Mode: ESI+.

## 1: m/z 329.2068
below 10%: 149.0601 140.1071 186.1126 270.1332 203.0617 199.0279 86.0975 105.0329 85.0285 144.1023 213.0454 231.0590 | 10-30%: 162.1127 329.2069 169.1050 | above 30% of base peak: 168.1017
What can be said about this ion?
Ion C16H29N2O5+, likely [M+H]+ of C16H28N2O5; structure open. tR 136 s.
Peaks: m/z 329.2069 precursor | m/z 186.1126 C9H16NO3+ | m/z 168.1017 C9H14NO2+ | m/z 162.1127 C7H16NO3+ | m/z 149.0601 C9H9O2+ | m/z 140.1071 C8H14NO+
Ranked candidates for C16H28N2O5 [M+H]+: C[N+](C)(C)CC(CC(=O)[O-])OC(=O)CCC(=O)N1CCCCC1 (in silico) (0.17) | something else (0.83)

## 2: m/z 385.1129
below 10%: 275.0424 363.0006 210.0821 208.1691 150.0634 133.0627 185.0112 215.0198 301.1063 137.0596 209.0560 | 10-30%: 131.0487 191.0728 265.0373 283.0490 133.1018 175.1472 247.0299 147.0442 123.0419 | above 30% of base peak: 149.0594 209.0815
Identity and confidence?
Ion formula probably C17H21O10+. This scan alone may not settle the call. tR 137 s.
Peaks: m/z 209.0815 C11H13O4+ | m/z 175.1472 C13H19+ | m/z 149.0594 C9H9O2+ | m/z 147.0442 C9H7O2+ | m/z 137.0596 C8H9O2+ | m/z 133.1018 C10H13+ | m/z 131.0487 C9H7O+

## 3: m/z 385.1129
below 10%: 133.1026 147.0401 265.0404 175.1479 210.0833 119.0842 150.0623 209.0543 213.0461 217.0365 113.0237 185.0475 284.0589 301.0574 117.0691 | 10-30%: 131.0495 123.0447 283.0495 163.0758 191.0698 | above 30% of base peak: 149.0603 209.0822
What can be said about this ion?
Ion formula probably C17H21O10+. This scan alone may not settle the call. tR 140 s.
Peaks: m/z 191.0698 C11H11O3+ | m/z 175.1479 C13H19+ | m/z 163.0758 C10H11O2+ | m/z 149.0603 C9H9O2+ | m/z 131.0495 C9H7O+ | m/z 123.0447 C7H7O2+ | m/z 117.0691 C9H9+ | m/z 113.0237 C5H5O3+

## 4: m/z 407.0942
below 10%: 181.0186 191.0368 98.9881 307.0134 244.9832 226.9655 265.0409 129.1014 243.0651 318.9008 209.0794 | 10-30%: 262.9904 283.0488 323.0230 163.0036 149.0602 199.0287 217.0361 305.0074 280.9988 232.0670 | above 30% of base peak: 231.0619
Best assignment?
Ion formula probably C17H20NaO10+. This scan alone may not settle the call. tR 141 s.

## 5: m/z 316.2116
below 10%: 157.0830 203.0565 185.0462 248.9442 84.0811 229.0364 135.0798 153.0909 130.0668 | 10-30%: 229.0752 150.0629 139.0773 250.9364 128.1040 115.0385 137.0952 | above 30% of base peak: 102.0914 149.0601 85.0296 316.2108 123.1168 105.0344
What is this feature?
A weak lead: CAR 9:1;O, C16H29NO5, [M+H]+. This scan alone may not settle the call. tR 143 s.
Peaks: m/z 316.2108 precursor | m/z 153.0909 C9H13O2+ | m/z 149.0601 C9H9O2+ | m/z 137.0952 C9H13O+ | m/z 135.0798 C9H11O+ | m/z 123.1168 C9H15+ | m/z 115.0385 C5H7O3+ | m/z 105.0344 C7H5O+ | m/z 102.0914 C5H12NO+ | m/z 84.0811 C5H10N+

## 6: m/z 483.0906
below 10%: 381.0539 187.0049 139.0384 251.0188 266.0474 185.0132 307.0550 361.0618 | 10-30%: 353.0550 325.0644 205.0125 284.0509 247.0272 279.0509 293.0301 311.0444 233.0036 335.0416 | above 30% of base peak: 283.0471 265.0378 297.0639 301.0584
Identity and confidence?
Likely metal adduct ion. tR 145 s.

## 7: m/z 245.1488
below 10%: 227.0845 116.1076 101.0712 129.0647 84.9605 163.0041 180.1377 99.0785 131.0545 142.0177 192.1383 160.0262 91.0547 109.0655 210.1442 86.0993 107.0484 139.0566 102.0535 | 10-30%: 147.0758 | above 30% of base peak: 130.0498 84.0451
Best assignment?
[M+H]+ of C11H20N2O4, probably hexanoylglutamine, CCCCCC(=O)NC(CCC(N)=O)C(=O)O. tR 153 s.
Peaks: m/z 147.0758 C5H11N2O3+ (*NC(CCC(N)=O)C(=O)O) | m/z 130.0498 C5H8NO3+ (*C(CCC(N)=O)C(=O)O) | m/z 116.1076 C6H14NO+ (*NC(=O)CCCCC) | m/z 101.0712 C4H9N2O+ | m/z 84.0451 C4H6NO+
Ranked candidates for C11H20N2O4 [M+H]+: hexanoylglutamine, CCCCCC(=O)NC(CCC(N)=O)C(=O)O (0.75) | something else (0.25)

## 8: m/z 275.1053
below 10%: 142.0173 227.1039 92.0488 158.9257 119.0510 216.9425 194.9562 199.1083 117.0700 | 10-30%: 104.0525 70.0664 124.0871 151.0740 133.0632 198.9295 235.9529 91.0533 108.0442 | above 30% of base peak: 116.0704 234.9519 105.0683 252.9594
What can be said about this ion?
Ion formula probably C11H19N2O4S+. This scan alone may not settle the call. tR 155 s.

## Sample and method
Organism: Homo sapiens
Acquired on: impact
Sample metadata: clinical group: type 1 diabetes; material: Urine; method: C18 RP-UHPLC, positive mode, Bruker Maxis Impact
Study: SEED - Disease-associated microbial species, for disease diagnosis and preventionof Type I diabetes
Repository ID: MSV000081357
